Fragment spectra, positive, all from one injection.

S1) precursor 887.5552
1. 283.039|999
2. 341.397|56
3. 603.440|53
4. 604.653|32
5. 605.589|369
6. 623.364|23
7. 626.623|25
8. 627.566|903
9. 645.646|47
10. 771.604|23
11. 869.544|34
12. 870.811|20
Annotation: Best ion formula, uncertain: C47H84O13P+. This scan alone may not settle the call. RT = 85.8 min

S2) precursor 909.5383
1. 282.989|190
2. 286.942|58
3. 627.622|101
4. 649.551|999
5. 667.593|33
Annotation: Likely the lipid PI 38:4 (C47H83O13P, [M+Na]+). Another ion of the same compound would help confirm this. Confidence 0.74. RT = 86.0 min

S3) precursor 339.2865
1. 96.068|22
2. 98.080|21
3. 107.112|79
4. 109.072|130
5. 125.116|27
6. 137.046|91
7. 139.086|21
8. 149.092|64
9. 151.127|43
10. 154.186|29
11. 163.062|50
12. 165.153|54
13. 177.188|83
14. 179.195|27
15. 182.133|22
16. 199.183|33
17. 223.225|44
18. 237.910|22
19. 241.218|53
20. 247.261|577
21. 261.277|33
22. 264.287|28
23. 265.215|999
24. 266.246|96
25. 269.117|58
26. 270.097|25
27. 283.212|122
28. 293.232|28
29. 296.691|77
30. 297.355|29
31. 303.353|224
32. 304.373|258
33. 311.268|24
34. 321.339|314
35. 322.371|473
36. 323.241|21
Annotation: Best ion formula, uncertain: C21H39O3+. Possibly formed in the source. RT = 86.1 min

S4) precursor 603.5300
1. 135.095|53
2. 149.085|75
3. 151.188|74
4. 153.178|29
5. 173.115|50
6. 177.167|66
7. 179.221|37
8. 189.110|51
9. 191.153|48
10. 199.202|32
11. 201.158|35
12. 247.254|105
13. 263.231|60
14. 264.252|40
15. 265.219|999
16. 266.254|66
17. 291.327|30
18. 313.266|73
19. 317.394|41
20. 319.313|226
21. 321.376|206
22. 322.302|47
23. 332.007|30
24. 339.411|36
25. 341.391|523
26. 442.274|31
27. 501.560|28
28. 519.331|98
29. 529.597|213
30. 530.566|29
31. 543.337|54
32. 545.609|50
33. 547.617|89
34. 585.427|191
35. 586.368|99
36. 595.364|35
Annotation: Best ion formula, uncertain: C39H71O4+. This scan alone may not settle the call. RT = 86.2 min

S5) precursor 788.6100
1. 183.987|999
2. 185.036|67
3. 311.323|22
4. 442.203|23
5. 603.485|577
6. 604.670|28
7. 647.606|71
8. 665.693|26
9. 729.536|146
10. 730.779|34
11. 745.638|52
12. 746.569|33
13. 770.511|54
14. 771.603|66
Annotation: Mass differences fit C3H9N to 729.536. Assigned ions: 729.536 C41H78O8P+, 647.606 C39H84O4P+. Best ion formula, uncertain: C44H87NO8P+. RT = 86.3 min

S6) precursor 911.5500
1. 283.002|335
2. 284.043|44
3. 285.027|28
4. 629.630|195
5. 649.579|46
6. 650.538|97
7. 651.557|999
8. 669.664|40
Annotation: Tentatively the lipid PI 38:3 (C47H85O13P, [M+Na]+). This scan alone may not settle the call. Confidence 0.59. RT = 86.3 min

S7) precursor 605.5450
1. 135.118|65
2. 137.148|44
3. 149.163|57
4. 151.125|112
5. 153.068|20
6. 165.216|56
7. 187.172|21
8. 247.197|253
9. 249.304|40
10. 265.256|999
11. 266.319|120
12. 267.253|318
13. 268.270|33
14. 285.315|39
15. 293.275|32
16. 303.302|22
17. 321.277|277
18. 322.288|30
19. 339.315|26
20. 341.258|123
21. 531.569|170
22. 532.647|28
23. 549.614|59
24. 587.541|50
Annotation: Best ion formula, uncertain: C39H73O4+. RT = 86.4 min

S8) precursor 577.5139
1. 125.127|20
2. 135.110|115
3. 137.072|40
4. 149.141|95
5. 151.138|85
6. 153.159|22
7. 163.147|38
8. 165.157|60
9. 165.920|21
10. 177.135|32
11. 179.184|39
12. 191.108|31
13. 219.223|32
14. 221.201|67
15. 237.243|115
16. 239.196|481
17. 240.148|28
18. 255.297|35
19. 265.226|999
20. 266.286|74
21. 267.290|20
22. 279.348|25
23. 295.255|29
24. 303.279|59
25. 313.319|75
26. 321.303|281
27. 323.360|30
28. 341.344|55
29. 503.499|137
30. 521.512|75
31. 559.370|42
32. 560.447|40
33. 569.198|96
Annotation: Best ion formula, uncertain: C37H69O4+. This scan alone may not settle the call. RT = 86.4 min

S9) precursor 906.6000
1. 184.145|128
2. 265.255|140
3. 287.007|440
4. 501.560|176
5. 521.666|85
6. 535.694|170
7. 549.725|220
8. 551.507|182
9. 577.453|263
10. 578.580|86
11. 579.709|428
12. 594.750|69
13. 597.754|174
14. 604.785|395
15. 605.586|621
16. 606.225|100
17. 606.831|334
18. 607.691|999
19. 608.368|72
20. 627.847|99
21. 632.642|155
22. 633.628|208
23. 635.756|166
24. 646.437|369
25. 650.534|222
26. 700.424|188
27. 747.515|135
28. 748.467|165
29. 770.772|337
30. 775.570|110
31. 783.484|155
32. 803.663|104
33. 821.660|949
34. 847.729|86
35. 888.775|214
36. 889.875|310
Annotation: Best ion formula, uncertain: C47H89NO13P+. Another ion of the same compound would help confirm this. Some main peaks are unassigned, so the spectrum may be mixed. RT = 86.5 min

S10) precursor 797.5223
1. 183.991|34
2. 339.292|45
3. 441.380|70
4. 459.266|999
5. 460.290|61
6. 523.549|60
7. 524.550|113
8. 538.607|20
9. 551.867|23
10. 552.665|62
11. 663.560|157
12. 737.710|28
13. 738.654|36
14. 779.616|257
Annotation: Best ion formula, uncertain: C42H79NaO10P+. This scan alone may not settle the call. RT = 86.5 min

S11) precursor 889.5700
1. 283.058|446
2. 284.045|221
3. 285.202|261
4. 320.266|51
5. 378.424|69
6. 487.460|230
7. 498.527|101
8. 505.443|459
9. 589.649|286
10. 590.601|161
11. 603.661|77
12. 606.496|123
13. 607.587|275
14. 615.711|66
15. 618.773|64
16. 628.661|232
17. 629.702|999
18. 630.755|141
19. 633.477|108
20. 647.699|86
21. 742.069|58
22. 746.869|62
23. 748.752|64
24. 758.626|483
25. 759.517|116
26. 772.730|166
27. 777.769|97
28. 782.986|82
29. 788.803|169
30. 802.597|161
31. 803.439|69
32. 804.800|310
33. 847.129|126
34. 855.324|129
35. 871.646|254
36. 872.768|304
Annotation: Best ion formula, uncertain: C47H86O13P+. Another ion of the same compound would help confirm this. RT = 86.7 min

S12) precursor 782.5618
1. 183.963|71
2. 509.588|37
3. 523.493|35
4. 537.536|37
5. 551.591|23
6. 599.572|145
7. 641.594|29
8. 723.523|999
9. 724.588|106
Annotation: Best ion formula, uncertain: C44H81NO8P+. This scan alone may not settle the call. RT = 86.8 min

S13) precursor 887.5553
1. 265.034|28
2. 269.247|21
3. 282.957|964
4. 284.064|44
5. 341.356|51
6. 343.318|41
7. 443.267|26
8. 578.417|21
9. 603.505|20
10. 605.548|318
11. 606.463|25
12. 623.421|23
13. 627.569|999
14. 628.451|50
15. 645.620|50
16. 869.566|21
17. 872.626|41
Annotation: Best ion formula, uncertain: C47H84O13P+. This scan alone may not settle the call. RT = 86.9 min

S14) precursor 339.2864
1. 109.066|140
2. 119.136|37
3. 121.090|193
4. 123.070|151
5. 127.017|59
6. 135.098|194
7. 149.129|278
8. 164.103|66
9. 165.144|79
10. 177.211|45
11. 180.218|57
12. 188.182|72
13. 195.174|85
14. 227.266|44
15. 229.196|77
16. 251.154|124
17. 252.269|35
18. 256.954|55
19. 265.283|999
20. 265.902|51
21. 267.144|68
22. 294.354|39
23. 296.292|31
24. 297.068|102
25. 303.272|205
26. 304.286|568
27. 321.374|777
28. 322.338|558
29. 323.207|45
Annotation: Composition C21H39O3+; not identified further. This scan alone may not settle the call. Some main peaks are unassigned, so the spectrum may be mixed. RT = 87.2 min

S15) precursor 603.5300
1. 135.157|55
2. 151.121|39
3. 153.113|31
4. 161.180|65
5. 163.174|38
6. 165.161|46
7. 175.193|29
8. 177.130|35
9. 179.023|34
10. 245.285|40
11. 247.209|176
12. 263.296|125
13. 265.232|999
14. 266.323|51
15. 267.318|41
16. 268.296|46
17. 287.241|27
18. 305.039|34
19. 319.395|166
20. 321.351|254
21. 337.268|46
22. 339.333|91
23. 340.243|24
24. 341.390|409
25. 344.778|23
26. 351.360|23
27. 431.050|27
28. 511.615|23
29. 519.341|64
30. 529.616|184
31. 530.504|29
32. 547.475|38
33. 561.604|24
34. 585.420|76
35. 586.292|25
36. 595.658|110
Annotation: Best ion formula, uncertain: C39H71O4+. RT = 87.3 min

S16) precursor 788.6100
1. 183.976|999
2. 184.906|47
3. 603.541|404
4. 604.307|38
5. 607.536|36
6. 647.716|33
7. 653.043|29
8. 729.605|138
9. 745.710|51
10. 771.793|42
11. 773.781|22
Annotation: Best ion formula, uncertain: C44H87NO8P+. Confidence 0.61. RT = 87.3 min

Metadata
Organism or sample type: Homo sapiens
Acquired on: LTQ Orbitrap Velos
Study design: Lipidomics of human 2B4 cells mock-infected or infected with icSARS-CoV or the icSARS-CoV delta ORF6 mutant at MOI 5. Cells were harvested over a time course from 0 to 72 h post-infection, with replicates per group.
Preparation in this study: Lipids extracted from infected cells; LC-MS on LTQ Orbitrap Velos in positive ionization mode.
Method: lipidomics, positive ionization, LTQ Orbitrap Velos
Time: 72 h post-infection
Strain: 2B4
Dose: MOI 5
Treatment: icSARS-CoV delta ORF6 mutant infection
Material: cells
Dataset: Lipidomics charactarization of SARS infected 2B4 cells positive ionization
